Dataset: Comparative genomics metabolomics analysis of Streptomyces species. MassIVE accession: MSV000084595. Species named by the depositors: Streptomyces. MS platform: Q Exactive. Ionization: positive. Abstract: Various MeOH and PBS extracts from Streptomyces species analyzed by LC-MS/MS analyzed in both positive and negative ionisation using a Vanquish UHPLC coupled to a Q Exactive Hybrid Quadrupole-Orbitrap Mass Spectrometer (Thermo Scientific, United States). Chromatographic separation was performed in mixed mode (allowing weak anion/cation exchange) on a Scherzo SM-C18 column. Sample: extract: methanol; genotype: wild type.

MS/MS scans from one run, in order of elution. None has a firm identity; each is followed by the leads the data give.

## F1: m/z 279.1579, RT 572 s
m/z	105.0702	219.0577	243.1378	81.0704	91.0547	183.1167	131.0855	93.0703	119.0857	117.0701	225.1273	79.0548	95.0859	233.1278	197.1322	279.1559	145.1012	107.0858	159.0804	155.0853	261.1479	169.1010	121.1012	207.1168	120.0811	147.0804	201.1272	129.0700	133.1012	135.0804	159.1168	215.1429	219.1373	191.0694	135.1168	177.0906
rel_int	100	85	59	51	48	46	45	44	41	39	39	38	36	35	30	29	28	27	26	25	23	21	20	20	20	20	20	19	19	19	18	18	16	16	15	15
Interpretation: Mass differences fit H2O to 261.1479, 2 H2O to 243.1378, 3 H2O to 225.1273, C6H10O4 to 133.1012. Low-mass fragments fit 159.1168 C12H15+, 159.0804 C11H11O+, 147.0804 C10H11O+, 145.1012 C11H13+, 135.1168 C10H15+, 135.0804 C9H11O+, 133.1012 C10H13+, 131.0855 C10H11+, 129.0700 C10H9+, 121.1012 C9H13+, 120.0811 C8H10N+, 119.0857 C9H11+, 117.0701 C9H9+, 107.0858 C8H11+, 105.0702 C8H9+, 95.0859 C7H11+, 93.0703 C7H9+, 91.0547 C7H7+, 81.0704 C6H9+, 79.0548 C6H7+.

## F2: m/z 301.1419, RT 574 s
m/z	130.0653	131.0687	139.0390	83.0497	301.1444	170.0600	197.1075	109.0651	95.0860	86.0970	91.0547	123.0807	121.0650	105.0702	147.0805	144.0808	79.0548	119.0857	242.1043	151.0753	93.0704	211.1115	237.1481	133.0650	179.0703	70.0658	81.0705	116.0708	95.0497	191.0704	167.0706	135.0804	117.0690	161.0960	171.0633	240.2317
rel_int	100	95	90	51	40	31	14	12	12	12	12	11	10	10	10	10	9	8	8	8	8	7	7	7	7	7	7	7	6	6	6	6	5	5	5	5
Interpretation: Low-mass fragments fit 167.0706 C9H11O3+, 144.0808 C10H10N+, 139.0390 C7H7O3+, 135.0804 C9H11O+, 130.0653 C9H8N+, 123.0807 C8H11O+, 121.0650 C8H9O+, 119.0857 C9H11+, 116.0708 C5H10NO2+, 109.0651 C7H9O+, 105.0702 C8H9+, 95.0860 C7H11+, 95.0497 C6H7O+, 93.0704 C7H9+, 91.0547 C7H7+, 86.0970 C5H12N+, 83.0497 C5H7O+, 81.0705 C6H9+, 79.0548 C6H7+.

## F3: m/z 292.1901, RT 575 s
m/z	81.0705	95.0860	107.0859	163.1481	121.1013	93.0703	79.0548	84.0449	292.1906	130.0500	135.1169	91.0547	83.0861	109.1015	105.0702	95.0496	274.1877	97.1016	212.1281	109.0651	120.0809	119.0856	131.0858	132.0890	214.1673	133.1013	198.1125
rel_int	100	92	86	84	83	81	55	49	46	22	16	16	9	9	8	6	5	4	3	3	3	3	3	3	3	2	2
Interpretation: Ion C17H26NO3+, likely [M+H]+ of C17H25NO3; structure open. Confidence 0.80.
Assigned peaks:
  292.1906: precursor
  163.1481: C12H19+
  135.1169: C10H15+
  130.0500: C5H8NO3+
  121.1013: C9H13+
  109.1015: C8H13+
  107.0859: C8H11+
  105.0702: C8H9+
  97.1016: C7H13+
  95.0860: C7H11+
  95.0496: C6H7O+
  93.0703: C7H9+
  91.0547: C7H7+
  84.0449: C4H6NO+
  83.0861: C6H11+
  81.0705: C6H9+
  79.0548: C6H7+

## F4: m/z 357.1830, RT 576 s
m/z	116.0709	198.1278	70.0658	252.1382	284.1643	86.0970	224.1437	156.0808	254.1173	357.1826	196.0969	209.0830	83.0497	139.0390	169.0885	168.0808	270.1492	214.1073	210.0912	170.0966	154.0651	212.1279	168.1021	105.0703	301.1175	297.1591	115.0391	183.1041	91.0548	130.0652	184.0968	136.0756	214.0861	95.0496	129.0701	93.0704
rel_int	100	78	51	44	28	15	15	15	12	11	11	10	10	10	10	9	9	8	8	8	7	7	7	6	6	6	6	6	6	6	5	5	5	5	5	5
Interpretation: Low-mass fragments fit 170.0966 C12H12N+, 156.0808 C11H10N+, 139.0390 C7H7O3+, 136.0756 C8H10NO+, 130.0652 C9H8N+, 116.0709 C5H10NO2+, 115.0391 C5H7O3+, 105.0703 C8H9+, 95.0496 C6H7O+, 91.0548 C7H7+, 86.0970 C5H12N+, 83.0497 C5H7O+.

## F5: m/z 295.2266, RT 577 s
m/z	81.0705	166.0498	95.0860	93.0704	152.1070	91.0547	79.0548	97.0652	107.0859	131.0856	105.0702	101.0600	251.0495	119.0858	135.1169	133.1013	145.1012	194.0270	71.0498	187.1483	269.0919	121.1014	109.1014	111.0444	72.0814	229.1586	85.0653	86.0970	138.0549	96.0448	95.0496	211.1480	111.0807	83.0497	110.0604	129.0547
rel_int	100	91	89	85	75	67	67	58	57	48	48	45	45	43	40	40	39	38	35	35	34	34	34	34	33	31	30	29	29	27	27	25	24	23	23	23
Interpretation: Low-mass fragments fit 135.1169 C10H15+, 133.1013 C10H13+, 129.0547 C6H9O3+, 121.1014 C9H13+, 119.0858 C9H11+, 111.0807 C7H11O+, 111.0444 C6H7O2+, 109.1014 C8H13+, 107.0859 C8H11+, 105.0702 C8H9+, 101.0600 C5H9O2+, 97.0652 C6H9O+, 95.0860 C7H11+, 95.0496 C6H7O+, 93.0704 C7H9+, 91.0547 C7H7+, 86.0970 C5H12N+, 85.0653 C5H9O+, 83.0497 C5H7O+, 81.0705 C6H9+, 79.0548 C6H7+.

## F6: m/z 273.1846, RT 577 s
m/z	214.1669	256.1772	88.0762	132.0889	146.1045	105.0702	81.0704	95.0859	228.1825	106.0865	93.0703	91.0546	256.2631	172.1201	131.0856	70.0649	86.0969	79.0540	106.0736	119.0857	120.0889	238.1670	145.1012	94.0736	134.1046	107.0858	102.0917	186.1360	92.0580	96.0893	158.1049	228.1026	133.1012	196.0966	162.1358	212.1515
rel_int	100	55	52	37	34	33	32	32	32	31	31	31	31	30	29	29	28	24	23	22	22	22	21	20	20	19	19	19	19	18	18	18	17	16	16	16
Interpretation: Low-mass fragments fit 145.1012 C11H13+, 133.1012 C10H13+, 131.0856 C10H11+, 119.0857 C9H11+, 107.0858 C8H11+, 105.0702 C8H9+, 95.0859 C7H11+, 93.0703 C7H9+, 91.0546 C7H7+, 86.0969 C5H12N+, 81.0704 C6H9+, 79.0540 C6H7+, 70.0649 C4H8N+.

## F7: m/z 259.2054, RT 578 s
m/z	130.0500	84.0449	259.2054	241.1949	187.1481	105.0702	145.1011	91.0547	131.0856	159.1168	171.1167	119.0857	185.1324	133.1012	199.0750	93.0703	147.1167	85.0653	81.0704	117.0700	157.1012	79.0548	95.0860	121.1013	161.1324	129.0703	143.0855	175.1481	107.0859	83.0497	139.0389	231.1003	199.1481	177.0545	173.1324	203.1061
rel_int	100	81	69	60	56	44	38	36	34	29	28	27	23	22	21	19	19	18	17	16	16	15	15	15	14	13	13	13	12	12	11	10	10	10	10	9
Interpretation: Composition C18H27O+; not identified further. Confidence 1.00.
Assigned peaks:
  259.2054: precursor
  241.1949: C18H25+ loss of H2O
  199.1481: C15H19+ loss of C3H8O
  187.1481: C14H19+ loss of C4H8O
  185.1324: C14H17+ loss of C4H10O
  175.1481: C13H19+ loss of C5H8O
  173.1324: C13H17+ loss of C5H10O
  171.1167: C13H15+ loss of C5H12O
  161.1324: C12H17+ loss of C6H10O
  159.1168: C12H15+
  157.1012: C12H13+
  147.1167: C11H15+
  145.1011: C11H13+
  143.0855: C11H11+
  133.1012: C10H13+
  131.0856: C10H11+
  129.0703: C10H9+
  121.1013: C9H13+
  119.0857: C9H11+
  117.0700: C9H9+
  107.0859: C8H11+
  105.0702: C8H9+
  95.0860: C7H11+
  93.0703: C7H9+
  91.0547: C7H7+
  85.0653: C5H9O+
  83.0497: C5H7O+
  81.0704: C6H9+
  79.0548: C6H7+

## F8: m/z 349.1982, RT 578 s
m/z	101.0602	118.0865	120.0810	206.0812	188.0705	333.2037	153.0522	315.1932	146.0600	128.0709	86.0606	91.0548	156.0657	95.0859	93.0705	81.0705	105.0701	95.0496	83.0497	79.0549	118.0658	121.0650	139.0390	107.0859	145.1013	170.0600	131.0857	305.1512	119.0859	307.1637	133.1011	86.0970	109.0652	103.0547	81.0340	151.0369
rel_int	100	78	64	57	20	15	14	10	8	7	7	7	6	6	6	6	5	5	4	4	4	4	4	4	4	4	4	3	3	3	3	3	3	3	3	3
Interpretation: Low-mass fragments fit 156.0657 C7H10NO3+, 128.0709 C6H10NO2+, 120.0810 C8H10N+, 118.0865 C5H12NO2+, 105.0701 C8H9+, 101.0602 C5H9O2+, 95.0859 C7H11+, 93.0705 C7H9+, 91.0548 C7H7+, 86.0606 C4H8NO+, 81.0705 C6H9+.

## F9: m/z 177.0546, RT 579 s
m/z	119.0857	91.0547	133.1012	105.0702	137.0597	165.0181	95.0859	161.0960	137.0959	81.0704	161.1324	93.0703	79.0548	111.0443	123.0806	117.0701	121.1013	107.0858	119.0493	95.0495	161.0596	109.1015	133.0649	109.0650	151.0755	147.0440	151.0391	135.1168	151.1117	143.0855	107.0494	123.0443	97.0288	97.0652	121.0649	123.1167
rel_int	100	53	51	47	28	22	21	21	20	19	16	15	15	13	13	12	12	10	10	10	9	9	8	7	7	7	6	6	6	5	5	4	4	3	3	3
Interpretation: Composition C10H9O3+; not identified further. Much of the strong signal is not assigned to this ion.

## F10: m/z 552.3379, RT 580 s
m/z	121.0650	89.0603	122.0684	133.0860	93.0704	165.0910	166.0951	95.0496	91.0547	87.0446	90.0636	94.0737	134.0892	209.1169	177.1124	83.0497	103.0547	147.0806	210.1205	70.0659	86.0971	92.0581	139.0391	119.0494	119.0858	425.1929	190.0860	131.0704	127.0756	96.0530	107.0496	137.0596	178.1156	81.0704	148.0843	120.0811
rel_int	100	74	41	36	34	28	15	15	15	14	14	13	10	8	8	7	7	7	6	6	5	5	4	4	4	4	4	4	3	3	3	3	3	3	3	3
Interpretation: [M+NH4]+ of C26H46O11; a weak lead is OCCOCCOCCOCCOCCOCCOCCOCCOCCOCCOc1ccccc1 or something close to it. Confidence 0.52.
Structure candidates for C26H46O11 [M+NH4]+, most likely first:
  42% OCCOCCOCCOCCOCCOCCOCCOCCOCCOCCOc1ccccc1
  58% something else
Assigned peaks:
  209.1169: C12H17O3+
  177.1124: C8H17O4+
  165.0910: C10H13O2+
  147.0806: C10H11O+
  139.0391: C7H7O3+
  133.0860: C6H13O3+
  121.0650: C8H9O+
  119.0494: C8H7O+
  103.0547: C8H7+
  95.0496: C6H7O+
  93.0704: C7H9+
  91.0547: C7H7+
  89.0603: C4H9O2+
  87.0446: C4H7O2+
  83.0497: C5H7O+

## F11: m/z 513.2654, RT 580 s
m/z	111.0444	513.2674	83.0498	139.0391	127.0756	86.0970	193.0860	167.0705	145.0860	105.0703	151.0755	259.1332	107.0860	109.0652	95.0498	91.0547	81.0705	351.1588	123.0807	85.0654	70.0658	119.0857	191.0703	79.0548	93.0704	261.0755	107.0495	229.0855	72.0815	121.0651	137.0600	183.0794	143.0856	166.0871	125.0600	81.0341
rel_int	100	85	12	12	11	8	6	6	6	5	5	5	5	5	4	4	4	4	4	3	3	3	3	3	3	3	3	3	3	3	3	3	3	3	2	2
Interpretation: Tentative formulas, best first: C21H41N2O12+ 0.42. Low-mass fragments fit 167.0705 C9H11O3+, 151.0755 C9H11O2+, 145.0860 C7H13O3+, 139.0391 C7H7O3+, 127.0756 C7H11O2+, 111.0444 C6H7O2+, 105.0703 C8H9+, 86.0970 C5H12N+, 83.0498 C5H7O+.

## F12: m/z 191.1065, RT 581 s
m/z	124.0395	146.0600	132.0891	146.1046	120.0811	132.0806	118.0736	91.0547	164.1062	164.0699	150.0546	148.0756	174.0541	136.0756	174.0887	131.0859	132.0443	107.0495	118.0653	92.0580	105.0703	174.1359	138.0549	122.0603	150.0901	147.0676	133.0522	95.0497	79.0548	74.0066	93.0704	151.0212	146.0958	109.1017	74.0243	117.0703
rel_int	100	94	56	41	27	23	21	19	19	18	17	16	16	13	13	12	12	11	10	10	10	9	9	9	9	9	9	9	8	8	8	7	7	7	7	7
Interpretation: Mass differences fit C2H4O2 to 131.0859. Low-mass fragments fit 148.0756 C9H10NO+, 146.0600 C9H8NO+, 136.0756 C8H10NO+, 132.0806 C9H10N+, 132.0443 C8H6NO+, 131.0859 C10H11+, 122.0603 C7H8NO+, 120.0811 C8H10N+, 118.0653 C8H8N+, 117.0703 C9H9+, 109.1017 C8H13+, 107.0495 C7H7O+, 105.0703 C8H9+, 95.0497 C6H7O+, 93.0704 C7H9+, 91.0547 C7H7+, 79.0548 C6H7+.

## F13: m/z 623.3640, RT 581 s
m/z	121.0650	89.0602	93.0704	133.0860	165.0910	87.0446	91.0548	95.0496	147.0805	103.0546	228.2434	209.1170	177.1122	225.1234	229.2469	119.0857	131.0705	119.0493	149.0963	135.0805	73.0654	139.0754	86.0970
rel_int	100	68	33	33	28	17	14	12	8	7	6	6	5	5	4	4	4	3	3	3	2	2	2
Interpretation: [M+H]+ of C30H54O13, probably OCCOCCOCCOCCOCCOCCOCCOCCOCCOCCOCCOCCOc1ccccc1. Class: Phenol ethers. Confidence 0.70.
Structure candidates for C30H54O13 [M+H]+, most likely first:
  70% OCCOCCOCCOCCOCCOCCOCCOCCOCCOCCOCCOCCOc1ccccc1
  30% something else
Assigned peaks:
  209.1170: C12H17O3+ (piece *CCOCCOCCOc1ccccc1)
  177.1122: C8H17O4+ (piece *CCOCCOCCOCCO)
  165.0910: C10H13O2+ (piece *CCOCCOc1ccccc1)
  147.0805: C10H11O+
  133.0860: C6H13O3+ (piece *CCOCCOCCO)
  121.0650: C8H9O+ (piece *CCOc1ccccc1)
  103.0546: C8H7+
  95.0496: C6H7O+ (piece *Oc1ccccc1)
  93.0704: C7H9+
  91.0548: C7H7+
  89.0602: C4H9O2+ (piece *CCOCCO)
  87.0446: C4H7O2+

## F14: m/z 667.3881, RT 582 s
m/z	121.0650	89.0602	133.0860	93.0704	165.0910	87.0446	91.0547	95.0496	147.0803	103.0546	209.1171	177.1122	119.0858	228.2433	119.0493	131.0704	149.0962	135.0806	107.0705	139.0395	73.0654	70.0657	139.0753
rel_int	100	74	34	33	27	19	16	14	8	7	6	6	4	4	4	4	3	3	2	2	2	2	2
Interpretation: Tentative formulas, best first: C32H59O14+ 0.34. Low-mass fragments fit 147.0803 C10H11O+, 133.0860 C6H13O3+, 121.0650 C8H9O+, 103.0546 C8H7+, 95.0496 C6H7O+, 93.0704 C7H9+, 91.0547 C7H7+, 89.0602 C4H9O2+, 87.0446 C4H7O2+.

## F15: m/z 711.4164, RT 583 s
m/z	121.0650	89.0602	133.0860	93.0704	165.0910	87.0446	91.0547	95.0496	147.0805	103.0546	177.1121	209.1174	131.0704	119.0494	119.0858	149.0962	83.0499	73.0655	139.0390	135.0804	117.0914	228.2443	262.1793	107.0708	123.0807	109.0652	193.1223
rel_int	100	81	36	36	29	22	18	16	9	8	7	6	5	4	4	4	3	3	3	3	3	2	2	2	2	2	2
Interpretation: [M+H]+ of C34H62O15; best candidate, uncertain: OCCOCCOCCOCCOCCOCCOCCOCCOCCOCCOCCOCCOCCOCCOc1ccccc1. Class: Phenol ethers. Confidence 0.63.
Structure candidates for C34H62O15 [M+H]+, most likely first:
  63% OCCOCCOCCOCCOCCOCCOCCOCCOCCOCCOCCOCCOCCOCCOc1ccccc1
  37% something else
Assigned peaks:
  209.1174: C12H17O3+
  177.1121: C8H17O4+
  165.0910: C10H13O2+
  147.0805: C10H11O+
  133.0860: C6H13O3+
  131.0704: C6H11O3+
  121.0650: C8H9O+
  119.0494: C8H7O+
  103.0546: C8H7+
  95.0496: C6H7O+
  93.0704: C7H9+
  91.0547: C7H7+
  89.0602: C4H9O2+
  87.0446: C4H7O2+

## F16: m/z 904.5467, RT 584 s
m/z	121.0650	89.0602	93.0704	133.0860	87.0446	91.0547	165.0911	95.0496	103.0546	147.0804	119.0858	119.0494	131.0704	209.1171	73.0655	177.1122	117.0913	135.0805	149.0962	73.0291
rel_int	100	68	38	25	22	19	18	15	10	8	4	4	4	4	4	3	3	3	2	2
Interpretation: [M+NH4]+ of C42H78O19; best candidate, uncertain: OCCOCCOCCOCCOCCOCCOCCOCCOCCOCCOCCOCCOCCOCCOCCOCCOCCOCCOc1ccccc1. Confidence 0.63.
Structure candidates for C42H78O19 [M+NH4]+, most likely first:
  63% OCCOCCOCCOCCOCCOCCOCCOCCOCCOCCOCCOCCOCCOCCOCCOCCOCCOCCOc1ccccc1
  37% something else
Assigned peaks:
  165.0911: C10H13O2+
  147.0804: C10H11O+
  133.0860: C6H13O3+
  131.0704: C6H11O3+
  121.0650: C8H9O+
  119.0858: C9H11+
  119.0494: C8H7O+
  103.0546: C8H7+
  95.0496: C6H7O+
  93.0704: C7H9+
  91.0547: C7H7+
  89.0602: C4H9O2+
  87.0446: C4H7O2+
